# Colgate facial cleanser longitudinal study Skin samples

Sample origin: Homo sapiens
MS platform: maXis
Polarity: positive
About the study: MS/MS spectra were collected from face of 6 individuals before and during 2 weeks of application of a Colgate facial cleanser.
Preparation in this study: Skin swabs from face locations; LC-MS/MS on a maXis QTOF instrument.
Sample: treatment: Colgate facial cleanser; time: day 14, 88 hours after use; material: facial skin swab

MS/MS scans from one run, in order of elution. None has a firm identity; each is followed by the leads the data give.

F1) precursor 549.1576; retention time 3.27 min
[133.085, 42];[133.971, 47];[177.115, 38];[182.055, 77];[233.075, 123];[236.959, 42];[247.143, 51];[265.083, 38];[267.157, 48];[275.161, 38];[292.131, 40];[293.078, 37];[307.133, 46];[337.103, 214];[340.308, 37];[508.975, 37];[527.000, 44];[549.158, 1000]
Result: Best ion formula, uncertain: C24H30NaO13+. A better scan would help confirm this.

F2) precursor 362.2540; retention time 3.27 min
[95.085, 183] [C7H11+];[98.980, 138];[109.070, 125];[133.086, 156] [C6H13O3+];[161.057, 132];[163.075, 130] [C10H11O2+ loss of C8H25NO4];[163.112, 121] [C11H15O+ loss of C7H21NO5];[180.064, 129] [C9H10NO3+ loss of C9H26O3];[227.102, 114];[234.198, 112];[242.146, 109];[269.207, 147];[308.212, 158];[309.212, 140];[326.235, 1000] [C18H32NO4+ loss of 2 H2O];[327.232, 297];[344.196, 105];[344.245, 112] [C18H34NO5+ loss of H2O]
Result: Likely formula C18H35NO6 ([M+H]+, ion C18H36NO6+). A better scan would help confirm this.

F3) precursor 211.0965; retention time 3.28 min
[95.088, 32];[100.991, 30];[105.034, 295] [C7H5O+ benzoyl];[106.037, 58];[149.060, 1000] [C9H9O2+ (*CCOC(=O)c1ccccc1)];[150.061, 110];[153.086, 40];[211.096, 66] [C11H15O4+ precursor]
Result: [M+H]+ of C11H14O4, probably 2-(2-Hydroxyethoxy)ethyl benzoate, O=C(OCCOCCO)c1ccccc1. Class: Benzene and substituted derivatives.
Ranked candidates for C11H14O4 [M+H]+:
- 2-(2-Hydroxyethoxy)ethyl benzoate, O=C(OCCOCCO)c1ccccc1 0.75
- other 0.25

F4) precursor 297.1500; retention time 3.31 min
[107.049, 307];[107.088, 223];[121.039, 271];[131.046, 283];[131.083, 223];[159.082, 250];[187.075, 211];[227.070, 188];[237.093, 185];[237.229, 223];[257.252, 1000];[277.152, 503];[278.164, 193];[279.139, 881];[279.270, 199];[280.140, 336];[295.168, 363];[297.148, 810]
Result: The ion is C19H21O3+. A better scan would help confirm this. Much of the strong signal is not assigned to this ion.

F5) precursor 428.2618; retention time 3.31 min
[89.062, 476];[131.072, 192];[133.087, 1000];[137.008, 159] [C3H5O6+];[177.112, 695] [C8H17O4+];[199.121, 215];[200.109, 143];[221.137, 547] [C10H21O5+];[231.171, 143];[233.081, 143] [C13H13O4+ loss of C9H25NO3];[237.132, 132] [C10H21O6+ loss of C12H17NO];[239.149, 208] [C10H23O6+ loss of C12H15NO];[253.164, 150] [C11H25O6+ loss of C11H13NO];[283.176, 330] [C12H27O7+ loss of C10H11N];[298.201, 164] [C16H28NO4+ loss of C6H10O3];[309.204, 162] [C18H29O4+ loss of C4H9NO3];[385.176, 122];[412.222, 125]
Result: Best ion formula, uncertain: C22H38NO7+. The call may need more than this one scan.

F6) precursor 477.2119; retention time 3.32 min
[103.040, 200];[131.071, 157] [C6H11O3+];[133.086, 285] [C6H13O3+];[169.046, 148];[178.123, 187];[199.073, 135] [C13H11O2+];[207.122, 146] [C9H19O5+];[211.078, 181];[275.110, 146] [C12H19O7+];[277.135, 159];[279.142, 690] [C12H23O7+ loss of C13H10O2];[297.147, 1000] [C19H21O3+ loss of C6H12O6];[316.157, 137];[327.042, 155];[363.146, 146] [C19H23O7+ loss of C6H10O2];[438.061, 170];[442.209, 146];[475.263, 272]
Result: Best ion formula, uncertain: C25H33O9+.

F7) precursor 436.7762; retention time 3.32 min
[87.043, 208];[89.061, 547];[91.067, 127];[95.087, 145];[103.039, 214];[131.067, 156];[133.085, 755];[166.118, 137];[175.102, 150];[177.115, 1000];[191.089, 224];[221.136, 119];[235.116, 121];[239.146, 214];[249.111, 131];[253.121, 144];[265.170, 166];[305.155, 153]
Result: Low-mass fragments fit 103.039 C4H7O3+, 89.061 C4H9O2+, 87.043 C4H7O2+. Commonly read as 89.061 (polyethylene glycol unit), though other structures fit. No formula scored well. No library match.

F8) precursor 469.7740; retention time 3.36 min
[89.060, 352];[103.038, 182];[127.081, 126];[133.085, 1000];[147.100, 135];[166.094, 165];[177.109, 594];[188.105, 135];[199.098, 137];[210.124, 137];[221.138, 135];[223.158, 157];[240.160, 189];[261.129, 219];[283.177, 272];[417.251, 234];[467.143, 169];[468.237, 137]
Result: Low-mass fragments fit 103.038 C4H7O3+, 89.060 C4H9O2+. Commonly read as 89.060 (polyethylene glycol unit), though other structures fit. No formula scored well. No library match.

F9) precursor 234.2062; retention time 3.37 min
[91.054, 11] [C7H7+ loss of C5H21NO3];[173.131, 11];[186.185, 113] [C11H24NO+ loss of CH4O2];[187.184, 13];[199.037, 12];[217.105, 11];[229.996, 10];[234.206, 1000] [C12H28NO3+ precursor]
Result: Likely formula C12H27NO3 ([M+H]+, ion C12H28NO3+). A better scan would help confirm this.
Ranked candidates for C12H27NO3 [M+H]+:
- N,N-bis(2-hydroxyethyl)octan-1-amine oxide, CCCCCCCC[N+]([O-])(CCO)CCO 0.41
- other 0.59

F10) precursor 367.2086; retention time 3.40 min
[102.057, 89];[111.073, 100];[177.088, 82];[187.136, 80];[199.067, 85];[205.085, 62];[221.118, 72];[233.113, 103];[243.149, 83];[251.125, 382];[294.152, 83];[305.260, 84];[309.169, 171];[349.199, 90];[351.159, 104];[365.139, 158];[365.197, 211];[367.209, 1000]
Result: Best ion formula, uncertain: C18H32NaO6+.

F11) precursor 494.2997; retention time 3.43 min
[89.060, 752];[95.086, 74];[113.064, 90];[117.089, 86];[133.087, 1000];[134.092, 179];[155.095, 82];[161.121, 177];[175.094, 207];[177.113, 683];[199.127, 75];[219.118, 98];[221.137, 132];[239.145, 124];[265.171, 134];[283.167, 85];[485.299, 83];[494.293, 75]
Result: Low-mass fragments fit 95.086 C7H11+, 89.060 C4H9O2+. Commonly read as 89.060 (polyethylene glycol unit), though other structures fit. No formula scored well. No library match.

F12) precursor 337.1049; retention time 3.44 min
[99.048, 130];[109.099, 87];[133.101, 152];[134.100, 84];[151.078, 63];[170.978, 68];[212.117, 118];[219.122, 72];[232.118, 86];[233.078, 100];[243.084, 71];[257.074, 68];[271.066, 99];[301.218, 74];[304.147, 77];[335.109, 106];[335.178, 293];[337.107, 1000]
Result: Best ion formula, uncertain: C18H18NaO5+. Another ion of the same compound would help confirm this.

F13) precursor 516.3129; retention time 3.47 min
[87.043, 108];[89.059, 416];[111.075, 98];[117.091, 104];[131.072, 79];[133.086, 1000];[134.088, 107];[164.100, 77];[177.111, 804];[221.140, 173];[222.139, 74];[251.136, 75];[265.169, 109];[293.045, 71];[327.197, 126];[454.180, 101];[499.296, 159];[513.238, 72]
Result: Low-mass fragments fit 89.059 C4H9O2+, 87.043 C4H7O2+. Commonly read as 89.059 (polyethylene glycol unit), though other structures fit. No formula scored well. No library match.

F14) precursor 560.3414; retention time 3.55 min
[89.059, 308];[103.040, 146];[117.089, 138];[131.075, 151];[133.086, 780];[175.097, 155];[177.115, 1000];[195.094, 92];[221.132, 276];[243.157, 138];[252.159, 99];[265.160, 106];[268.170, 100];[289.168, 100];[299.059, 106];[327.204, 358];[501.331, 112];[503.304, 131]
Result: Low-mass fragments fit 89.059 C4H9O2+. Commonly read as 89.059 (polyethylene glycol unit), though other structures fit. Formula candidates: C28H50NO10+ (score 0.26, explains 92%). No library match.

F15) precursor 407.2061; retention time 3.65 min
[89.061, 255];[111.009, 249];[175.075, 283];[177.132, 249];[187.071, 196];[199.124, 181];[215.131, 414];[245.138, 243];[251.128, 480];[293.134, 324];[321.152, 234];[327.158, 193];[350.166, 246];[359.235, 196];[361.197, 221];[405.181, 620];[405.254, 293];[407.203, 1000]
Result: Best ion formula, uncertain: C22H31O7+. A better scan would help confirm this. Much of the strong signal is not assigned to this ion.

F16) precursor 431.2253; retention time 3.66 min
[87.047, 19];[89.060, 90] [C4H9O2+];[103.040, 23] [C4H7O3+];[133.087, 157];[155.096, 16];[161.117, 16] [C8H17O3+];[172.953, 17];[177.114, 115];[221.139, 60] [C10H21O5+];[223.164, 15];[239.151, 17];[265.164, 32] [C12H25O6+ loss of C7H11NaO3];[283.176, 29] [C12H27O7+ loss of C7H9NaO2];[285.229, 14];[293.211, 97];[312.227, 17];[327.203, 17] [C14H31O8+ loss of C5H5NaO];[431.226, 1000] [C19H36NaO9+ precursor]
Result: Likely formula C19H36O9 ([M+Na]+, ion C19H36NaO9+). Another ion of the same compound would help confirm this.

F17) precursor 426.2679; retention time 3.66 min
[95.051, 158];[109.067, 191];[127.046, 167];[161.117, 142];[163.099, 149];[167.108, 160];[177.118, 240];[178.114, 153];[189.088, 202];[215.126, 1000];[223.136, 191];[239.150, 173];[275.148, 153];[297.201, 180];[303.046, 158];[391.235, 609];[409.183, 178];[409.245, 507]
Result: Best ion formula, uncertain: C19H40NO9+. Another ion of the same compound would help confirm this.

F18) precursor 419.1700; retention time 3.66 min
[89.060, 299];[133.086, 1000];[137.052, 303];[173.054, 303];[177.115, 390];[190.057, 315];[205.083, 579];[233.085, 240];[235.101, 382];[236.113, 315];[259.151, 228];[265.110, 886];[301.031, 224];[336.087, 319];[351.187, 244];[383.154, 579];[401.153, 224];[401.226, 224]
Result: The ion is C22H27O8+. A better scan would help confirm this. Much of the strong signal is not assigned to this ion.

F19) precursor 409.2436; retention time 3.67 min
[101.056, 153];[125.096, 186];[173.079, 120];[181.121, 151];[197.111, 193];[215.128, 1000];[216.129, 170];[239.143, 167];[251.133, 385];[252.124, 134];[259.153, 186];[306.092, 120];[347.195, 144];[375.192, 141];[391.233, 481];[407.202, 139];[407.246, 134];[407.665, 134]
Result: The ion is C19H37O9+. A better scan would help confirm this.

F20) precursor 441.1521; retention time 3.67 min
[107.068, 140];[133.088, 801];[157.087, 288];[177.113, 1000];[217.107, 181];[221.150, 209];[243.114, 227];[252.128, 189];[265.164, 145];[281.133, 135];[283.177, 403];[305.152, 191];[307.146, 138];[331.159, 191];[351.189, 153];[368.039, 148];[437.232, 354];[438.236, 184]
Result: Best ion formula, uncertain: C22H26NaO8+. A better scan would help confirm this. Much of the strong signal is not assigned to this ion.

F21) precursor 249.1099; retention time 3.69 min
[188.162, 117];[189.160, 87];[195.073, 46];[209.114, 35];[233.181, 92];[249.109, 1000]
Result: Best ion formula, uncertain: C12H18NaO4+. A better scan would help confirm this.

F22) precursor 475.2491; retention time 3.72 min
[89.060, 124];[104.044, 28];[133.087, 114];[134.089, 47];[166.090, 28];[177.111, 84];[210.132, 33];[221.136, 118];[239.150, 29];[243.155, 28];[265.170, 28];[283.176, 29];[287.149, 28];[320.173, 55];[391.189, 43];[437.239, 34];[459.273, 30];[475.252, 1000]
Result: Best ion formula, uncertain: C21H40NaO10+. Another ion of the same compound would help confirm this.

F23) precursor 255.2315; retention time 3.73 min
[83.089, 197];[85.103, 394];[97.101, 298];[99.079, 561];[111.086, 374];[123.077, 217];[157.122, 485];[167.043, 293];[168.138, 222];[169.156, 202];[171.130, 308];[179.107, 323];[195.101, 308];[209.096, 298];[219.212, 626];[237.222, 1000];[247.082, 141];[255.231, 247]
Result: Tentatively the lipid FA 16:1 (C16H30O2, [M+H]+).

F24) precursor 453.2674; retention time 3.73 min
[103.040, 191] [C4H7O3+];[123.087, 82];[133.085, 192] [C6H13O3+];[147.070, 86];[177.117, 122];[193.076, 112];[197.119, 184];[215.128, 1000] [C11H19O4+];[216.132, 125];[245.756, 94];[259.154, 88] [C13H23O5+ loss of C8H18O5];[267.118, 89];[283.148, 84];[368.156, 81];[413.150, 82];[414.264, 89];[435.272, 229];[451.271, 576]
Result: Likely formula C21H40O10 ([M+H]+, ion C21H41O10+). A better scan would help confirm this.
Ranked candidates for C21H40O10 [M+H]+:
- O=C(O)CCCCCCCC(=O)OCCOCCOCCOCCOCCOCCO (in silico) 0.16
- other 0.84

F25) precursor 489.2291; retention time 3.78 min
[87.045, 148] [C4H7O2+];[89.063, 290];[130.085, 90];[131.071, 181];[133.085, 821] [C6H13O3+];[155.073, 144];[155.099, 96];[177.115, 910];[200.123, 100];[202.087, 89] [C12H12NO2+];[221.135, 379] [C6H17N6O3+];[269.165, 100] [C17H21N2O+];[319.137, 125];[327.175, 115];[470.222, 100];[487.231, 115];[487.315, 89];[489.229, 1000] [C19H33N6O9+ precursor]
Result: Best ion formula, uncertain: C19H33N6O9+. The call may need more than this one scan.
Ranked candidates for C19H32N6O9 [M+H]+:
- CCC(C)C(NC(=O)C(CC(N)=O)NC(=O)C(CCC(=O)O)NC(=O)C(N)CC(N)=O)C(=O)O 0.06
- CC(C)CC(NC(=O)C(CC(N)=O)NC(=O)C(CCC(=O)O)NC(=O)C(N)CC(N)=O)C(=O)O (in silico) 0.05
- other 0.89
